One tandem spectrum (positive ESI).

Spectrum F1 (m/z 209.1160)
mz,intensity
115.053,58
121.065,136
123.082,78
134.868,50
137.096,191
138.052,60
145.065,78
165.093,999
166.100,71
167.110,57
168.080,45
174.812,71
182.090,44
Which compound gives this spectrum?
Best ion formula, uncertain: C12H17O3+. Some main peaks are unassigned, so the spectrum may be mixed. It comes off at 267 s.

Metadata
Organism or sample type: Fungi
MS platform: Xevo G2-S QTof
Study design: Metabolomic survey of extracts from different fungal isolates from the Brazilian Amazon. Each run is a different isolate, so there is no designed comparison between groups.
Material: fungal culture extract
Medium: solid medium
Extract: ethyl acetate, C18 solid phase extraction
Method: reverse phase C18, positive ESI, Xevo G2-S QTof
Data set: Metabolomic data of fungi from the Brazilian Amazon
Tags: Fungi, Amazon, Brazil
